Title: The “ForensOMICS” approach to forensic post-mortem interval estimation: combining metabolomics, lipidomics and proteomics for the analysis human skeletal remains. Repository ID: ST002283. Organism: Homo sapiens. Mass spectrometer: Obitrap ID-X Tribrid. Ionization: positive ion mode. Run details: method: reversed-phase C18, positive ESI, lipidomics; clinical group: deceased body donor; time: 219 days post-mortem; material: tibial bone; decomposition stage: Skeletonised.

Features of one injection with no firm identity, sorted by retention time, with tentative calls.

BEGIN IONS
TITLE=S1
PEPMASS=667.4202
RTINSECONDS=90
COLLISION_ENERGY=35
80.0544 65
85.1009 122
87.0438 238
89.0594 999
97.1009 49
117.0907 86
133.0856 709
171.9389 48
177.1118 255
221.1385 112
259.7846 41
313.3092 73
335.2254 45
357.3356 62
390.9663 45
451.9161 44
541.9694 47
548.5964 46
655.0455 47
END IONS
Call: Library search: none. Formula candidates: C40H59O8+ (70% of fragment height). Small ions: 117.0907 C6H13O2+, 89.0594 C4H9O2+, 87.0438 C4H7O2+, 85.1009 C6H13+.

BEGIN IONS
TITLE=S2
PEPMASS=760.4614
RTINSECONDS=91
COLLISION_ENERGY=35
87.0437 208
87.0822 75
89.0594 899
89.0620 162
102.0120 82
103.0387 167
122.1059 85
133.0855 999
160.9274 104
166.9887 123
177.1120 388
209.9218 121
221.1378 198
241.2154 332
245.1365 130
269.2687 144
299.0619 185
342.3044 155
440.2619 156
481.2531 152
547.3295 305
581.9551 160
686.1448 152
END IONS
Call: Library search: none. No formula scored well. Small ions: 103.0387 C4H7O3+, 89.0594 C4H9O2+, 87.0437 C4H7O2+. The spectrum may be mixed.

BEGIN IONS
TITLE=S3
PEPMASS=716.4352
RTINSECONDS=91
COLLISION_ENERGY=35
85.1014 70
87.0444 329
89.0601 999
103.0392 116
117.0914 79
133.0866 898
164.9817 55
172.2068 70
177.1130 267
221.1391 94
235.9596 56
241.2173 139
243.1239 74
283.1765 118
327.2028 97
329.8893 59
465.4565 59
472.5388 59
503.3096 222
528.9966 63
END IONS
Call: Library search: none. No formula scored well. Small ions: 103.0392 C4H7O3+, 89.0601 C4H9O2+, 87.0444 C4H7O2+, 85.1014 C6H13+. The spectrum may be mixed.

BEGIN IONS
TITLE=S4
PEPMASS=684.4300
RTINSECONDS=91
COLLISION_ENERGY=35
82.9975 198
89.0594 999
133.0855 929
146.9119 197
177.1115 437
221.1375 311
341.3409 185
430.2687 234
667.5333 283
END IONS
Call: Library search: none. Formula candidates: C36H62NO11+ (82% of fragment height). Under C36H62NO11+: assigned ions: 341.3409 C22H45O2+, 221.1375 C10H21O5+, 177.1115 C8H17O4+, 89.0594 C4H9O2+, 82.9975 H3O5+. The spectrum may be mixed.

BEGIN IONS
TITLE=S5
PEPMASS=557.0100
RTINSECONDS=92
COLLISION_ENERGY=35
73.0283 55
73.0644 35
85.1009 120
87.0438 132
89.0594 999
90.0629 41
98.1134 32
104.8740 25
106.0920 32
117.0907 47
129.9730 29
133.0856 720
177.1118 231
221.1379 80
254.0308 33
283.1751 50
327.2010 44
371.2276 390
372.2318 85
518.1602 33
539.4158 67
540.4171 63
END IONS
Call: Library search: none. No formula scored well. Small ions: 89.0594 C4H9O2+, 87.0438 C4H7O2+, 85.1009 C6H13+, 73.0283 C3H5O2+. The spectrum may be mixed.

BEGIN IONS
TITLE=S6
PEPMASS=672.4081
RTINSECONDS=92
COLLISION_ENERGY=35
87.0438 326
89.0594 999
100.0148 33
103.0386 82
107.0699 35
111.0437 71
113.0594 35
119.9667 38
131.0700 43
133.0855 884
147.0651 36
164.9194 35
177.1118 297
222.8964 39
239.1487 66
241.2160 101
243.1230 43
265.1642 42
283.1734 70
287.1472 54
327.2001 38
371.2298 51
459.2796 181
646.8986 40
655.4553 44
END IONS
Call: Likely multiply charged ion. Another ion of the same compound would help confirm this. The spectrum may be mixed.

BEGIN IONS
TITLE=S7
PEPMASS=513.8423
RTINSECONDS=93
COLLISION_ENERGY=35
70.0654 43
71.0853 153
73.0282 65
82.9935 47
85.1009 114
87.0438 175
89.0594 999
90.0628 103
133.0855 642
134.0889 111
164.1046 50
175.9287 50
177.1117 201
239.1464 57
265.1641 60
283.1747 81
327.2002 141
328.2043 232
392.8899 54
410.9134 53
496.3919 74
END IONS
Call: Likely inorganic or metal-containing ion. This scan alone may not settle the call.

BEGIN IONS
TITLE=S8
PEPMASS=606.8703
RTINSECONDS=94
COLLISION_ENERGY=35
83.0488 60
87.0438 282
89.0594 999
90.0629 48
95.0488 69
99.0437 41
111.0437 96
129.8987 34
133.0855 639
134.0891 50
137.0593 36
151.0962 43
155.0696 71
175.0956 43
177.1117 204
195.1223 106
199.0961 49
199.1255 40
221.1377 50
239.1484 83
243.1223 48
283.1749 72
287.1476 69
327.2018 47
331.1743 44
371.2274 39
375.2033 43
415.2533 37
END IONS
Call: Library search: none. No formula scored well. Small ions: 155.0696 C8H11O3+, 111.0437 C6H7O2+, 95.0488 C6H7O+, 89.0594 C4H9O2+, 87.0438 C4H7O2+, 83.0488 C5H7O+. The spectrum may be mixed.

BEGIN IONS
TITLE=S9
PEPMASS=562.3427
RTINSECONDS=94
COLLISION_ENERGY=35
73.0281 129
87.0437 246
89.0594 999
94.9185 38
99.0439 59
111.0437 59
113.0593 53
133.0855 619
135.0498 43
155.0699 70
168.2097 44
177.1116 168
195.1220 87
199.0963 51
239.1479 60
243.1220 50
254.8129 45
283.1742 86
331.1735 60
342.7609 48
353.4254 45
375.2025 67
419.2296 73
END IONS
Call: Likely multiply charged ion. Another ion of the same compound would help confirm this.

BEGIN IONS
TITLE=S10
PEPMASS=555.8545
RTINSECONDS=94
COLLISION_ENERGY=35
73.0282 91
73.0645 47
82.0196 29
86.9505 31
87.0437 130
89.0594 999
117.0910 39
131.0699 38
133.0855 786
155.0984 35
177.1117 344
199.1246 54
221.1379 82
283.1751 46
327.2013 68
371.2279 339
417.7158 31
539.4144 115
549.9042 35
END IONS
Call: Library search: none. No formula scored well. Small ions: 89.0594 C4H9O2+, 87.0437 C4H7O2+, 73.0282 C3H5O2+. The spectrum may be mixed.

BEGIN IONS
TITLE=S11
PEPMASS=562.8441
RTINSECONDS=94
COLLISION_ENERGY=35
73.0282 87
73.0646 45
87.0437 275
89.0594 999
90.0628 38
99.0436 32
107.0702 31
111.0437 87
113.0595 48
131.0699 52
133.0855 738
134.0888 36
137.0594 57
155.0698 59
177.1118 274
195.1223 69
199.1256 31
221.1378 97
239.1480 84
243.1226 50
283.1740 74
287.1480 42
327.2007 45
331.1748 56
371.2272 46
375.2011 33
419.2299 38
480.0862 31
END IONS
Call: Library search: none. No formula scored well. Small ions: 155.0698 C8H11O3+, 131.0699 C6H11O3+, 111.0437 C6H7O2+, 89.0594 C4H9O2+, 87.0437 C4H7O2+, 73.0282 C3H5O2+. The spectrum may be mixed.

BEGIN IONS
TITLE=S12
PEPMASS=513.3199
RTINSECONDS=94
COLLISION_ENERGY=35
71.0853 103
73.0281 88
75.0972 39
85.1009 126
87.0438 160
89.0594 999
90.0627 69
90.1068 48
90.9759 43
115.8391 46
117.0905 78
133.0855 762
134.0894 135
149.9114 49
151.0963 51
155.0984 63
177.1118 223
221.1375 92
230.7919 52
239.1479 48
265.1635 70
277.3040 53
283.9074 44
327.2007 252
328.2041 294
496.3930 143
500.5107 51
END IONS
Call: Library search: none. No formula scored well. Small ions: 151.0963 C6H15O4+, 117.0905 C6H13O2+, 89.0594 C4H9O2+, 87.0438 C4H7O2+, 85.1009 C6H13+, 73.0281 C3H5O2+, 71.0853 C5H11+. The spectrum may be mixed.

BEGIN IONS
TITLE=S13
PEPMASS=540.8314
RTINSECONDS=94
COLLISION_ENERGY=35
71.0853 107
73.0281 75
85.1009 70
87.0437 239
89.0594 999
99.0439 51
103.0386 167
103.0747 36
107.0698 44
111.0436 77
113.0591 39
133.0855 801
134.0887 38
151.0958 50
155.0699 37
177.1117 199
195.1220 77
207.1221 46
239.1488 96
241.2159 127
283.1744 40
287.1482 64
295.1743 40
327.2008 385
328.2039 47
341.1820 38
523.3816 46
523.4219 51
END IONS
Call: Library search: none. No formula scored well. Small ions: 111.0436 C6H7O2+, 103.0386 C4H7O3+, 99.0439 C5H7O2+, 89.0594 C4H9O2+, 87.0437 C4H7O2+, 85.1009 C6H13+, 73.0281 C3H5O2+, 71.0853 C5H11+. The spectrum may be mixed.

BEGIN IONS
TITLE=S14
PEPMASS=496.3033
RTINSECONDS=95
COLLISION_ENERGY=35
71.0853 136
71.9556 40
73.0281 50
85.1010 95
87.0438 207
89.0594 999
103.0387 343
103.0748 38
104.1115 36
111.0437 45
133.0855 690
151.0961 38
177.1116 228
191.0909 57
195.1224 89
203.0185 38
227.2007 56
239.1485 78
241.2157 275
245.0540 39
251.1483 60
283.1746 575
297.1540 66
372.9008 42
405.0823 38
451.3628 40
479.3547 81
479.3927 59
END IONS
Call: Ion formula probably C25H47KNO6+. Another ion of the same compound would help confirm this. The spectrum may be mixed.
Fragment ions: 251.1483 C11H23O6+; 241.2157 C15H29O2+; 239.1485 C10H23O6+; 227.2007 C14H27O2+; 195.1224 C8H19O5+; 191.0909 C8H15O5+; 111.0437 C6H7O2+; 103.0387 C4H7O3+; 87.0438 C4H7O2+; 85.1010 C6H13+; 73.0281 C3H5O2+; 71.0853 C5H11+

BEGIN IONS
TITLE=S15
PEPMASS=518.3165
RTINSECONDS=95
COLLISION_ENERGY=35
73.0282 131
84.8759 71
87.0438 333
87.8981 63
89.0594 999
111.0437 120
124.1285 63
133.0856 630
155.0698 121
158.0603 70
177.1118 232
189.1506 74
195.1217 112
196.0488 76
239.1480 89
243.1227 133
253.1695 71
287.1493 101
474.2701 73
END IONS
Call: Likely formula C22H44O12 ([M+NH4]+, ion C22H48NO12+). This scan alone may not settle the call.
Possible structures (probability): COC(=O)CCOCCOCCOCCOCCOCCOCCOCCOCCOCCO as [M+NH4]+ 0.17; NOCCOCCOCCOCCOCCOCCOCCOCCOCCOCCOCCO as [M+H]+ 0.16; none of these 0.67
Fragment ions: 243.1227 C12H19O5+; 239.1480 C10H23O6+; 195.1217 C8H19O5+; 177.1118 C8H17O4+; 158.0603 C10H8NO+; 155.0698 C8H11O3+; 111.0437 C6H7O2+; 89.0594 C4H9O2+; 87.0438 C4H7O2+; 73.0282 C3H5O2+

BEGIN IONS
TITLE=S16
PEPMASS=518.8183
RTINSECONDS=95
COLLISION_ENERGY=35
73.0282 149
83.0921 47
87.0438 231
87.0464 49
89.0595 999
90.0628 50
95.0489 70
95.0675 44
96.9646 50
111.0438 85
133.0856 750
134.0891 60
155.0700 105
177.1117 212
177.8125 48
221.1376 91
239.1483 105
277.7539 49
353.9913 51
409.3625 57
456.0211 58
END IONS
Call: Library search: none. No formula scored well. Small ions: 155.0700 C8H11O3+, 111.0438 C6H7O2+, 95.0489 C6H7O+, 89.0595 C4H9O2+, 87.0438 C4H7O2+, 73.0282 C3H5O2+. The spectrum may be mixed.

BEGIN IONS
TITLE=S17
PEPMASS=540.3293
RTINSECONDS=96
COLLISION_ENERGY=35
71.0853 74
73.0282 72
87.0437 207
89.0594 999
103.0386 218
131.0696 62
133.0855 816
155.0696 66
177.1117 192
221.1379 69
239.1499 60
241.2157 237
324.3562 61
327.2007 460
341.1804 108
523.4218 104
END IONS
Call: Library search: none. Formula candidates: C25H51NO9P+ (92% of fragment height). Top candidate: [M+H]+ of C25H50NO9P. Under C25H51NO9P+: main product ions: 241.2157 C15H29O2+, 221.1379 C10H21O5+, 177.1117 C8H17O4+, 155.0696 C8H11O3+, 131.0696 C6H11O3+, 103.0386 C4H7O3+, 89.0594 C4H9O2+, 87.0437 C4H7O2+, 73.0282 C3H5O2+, 71.0853 C5H11+. The spectrum may be mixed.

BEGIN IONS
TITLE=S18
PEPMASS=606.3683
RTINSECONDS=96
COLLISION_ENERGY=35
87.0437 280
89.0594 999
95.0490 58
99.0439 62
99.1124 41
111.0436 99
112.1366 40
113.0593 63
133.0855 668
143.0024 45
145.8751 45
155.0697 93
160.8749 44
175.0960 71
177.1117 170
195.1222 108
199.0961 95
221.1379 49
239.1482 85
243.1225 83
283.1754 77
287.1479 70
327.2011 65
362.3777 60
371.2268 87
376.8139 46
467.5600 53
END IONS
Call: Likely multiply charged ion. Another ion of the same compound would help confirm this.

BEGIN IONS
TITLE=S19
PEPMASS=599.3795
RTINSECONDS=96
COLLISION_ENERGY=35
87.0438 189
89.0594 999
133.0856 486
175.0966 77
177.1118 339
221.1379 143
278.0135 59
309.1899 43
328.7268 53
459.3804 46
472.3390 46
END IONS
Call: Likely multiply charged ion. Another ion of the same compound would help confirm this.
